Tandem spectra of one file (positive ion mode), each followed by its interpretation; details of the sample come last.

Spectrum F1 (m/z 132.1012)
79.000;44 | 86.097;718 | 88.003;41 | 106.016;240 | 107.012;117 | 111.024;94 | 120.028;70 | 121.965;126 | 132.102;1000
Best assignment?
Best ion formula, uncertain: C6H14NO2+. Elutes at 10.9 min.

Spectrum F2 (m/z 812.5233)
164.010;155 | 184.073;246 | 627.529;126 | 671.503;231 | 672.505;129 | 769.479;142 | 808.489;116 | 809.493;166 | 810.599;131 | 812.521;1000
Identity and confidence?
Best ion formula, uncertain: C45H76NNaO8P+. Likely class: Glycerophospholipids. Confidence 0.83. Elutes at 11.1 min.
Fragment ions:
  812.521 C45H76NNaO8P+ precursor
  769.479 C43H71NaO8P+ loss of C2H5N
  627.529 C39H72NaO4+ loss of C6H4NO4P

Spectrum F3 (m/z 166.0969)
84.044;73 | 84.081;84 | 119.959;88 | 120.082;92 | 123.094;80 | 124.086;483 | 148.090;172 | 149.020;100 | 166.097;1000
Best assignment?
Ion C8H12N3O+, likely [M+H]+ of C8H11N3O; structure open. Confidence 0.82. Elutes at 11.1 min.
Fragment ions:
  166.097 C8H12N3O+ precursor
  124.086 C6H10N3+ loss of C2H2O
  84.081 C5H10N+ loss of C3H2N2O
  84.044 C4H6NO+ loss of C4H6N2

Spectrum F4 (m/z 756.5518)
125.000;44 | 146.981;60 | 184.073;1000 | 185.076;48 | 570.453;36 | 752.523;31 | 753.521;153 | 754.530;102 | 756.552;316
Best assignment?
[M+H]+ of PC 34:3, C42H78NO8P. This scan alone may not settle the call. Confidence 0.93. Elutes at 10.9 min.
Fragment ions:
  756.552 C42H79NO8P+ precursor
  184.073 C5H15NO4P+
  125.000 C2H6O4P+

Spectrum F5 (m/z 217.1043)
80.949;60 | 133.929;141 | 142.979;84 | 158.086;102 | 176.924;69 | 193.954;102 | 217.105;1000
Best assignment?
Likely inorganic or metal-containing ion. This scan alone may not settle the call. Confidence 0.77. Elutes at 11.1 min.

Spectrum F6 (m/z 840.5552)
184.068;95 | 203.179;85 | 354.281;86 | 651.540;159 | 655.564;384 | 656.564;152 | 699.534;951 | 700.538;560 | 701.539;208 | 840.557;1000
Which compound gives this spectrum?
Best ion formula, uncertain: C49H79NO8P+. This scan alone may not settle the call. Confidence 0.71. Elutes at 10.9 min.
Fragment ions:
  840.557 C49H79NO8P+ precursor
  699.534 C47H71O4+ loss of C2H8NO4P
  655.564 C43H75O4+ loss of C6H4NO4P
  203.179 C15H23+

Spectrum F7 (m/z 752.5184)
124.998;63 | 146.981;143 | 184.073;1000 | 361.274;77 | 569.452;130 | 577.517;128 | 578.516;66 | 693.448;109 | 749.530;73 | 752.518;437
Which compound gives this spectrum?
Best ion formula, uncertain: C40H76NNaO8P+. Likely class: Glycerophospholipids. This scan alone may not settle the call. Confidence 0.84. Elutes at 10.9 min.
Fragment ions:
  752.518 C40H76NNaO8P+ precursor
  693.448 C37H67NaO8P+ loss of C3H9N
  361.274 C23H37O3+
  146.981 C2H5NaO4P+

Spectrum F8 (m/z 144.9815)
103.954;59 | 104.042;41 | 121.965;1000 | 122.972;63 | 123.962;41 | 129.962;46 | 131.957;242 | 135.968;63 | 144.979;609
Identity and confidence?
Likely inorganic or metal-containing ion. Confidence 0.80. Elutes at 11.1 min.

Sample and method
Mass spectrometer: maXis
Study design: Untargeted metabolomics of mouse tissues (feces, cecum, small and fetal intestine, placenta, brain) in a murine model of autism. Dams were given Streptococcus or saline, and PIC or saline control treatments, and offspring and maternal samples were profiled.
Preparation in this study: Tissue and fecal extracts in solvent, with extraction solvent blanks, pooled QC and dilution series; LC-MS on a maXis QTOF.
This injection: run type: pooled QC
Project: CalTech murine model autism study
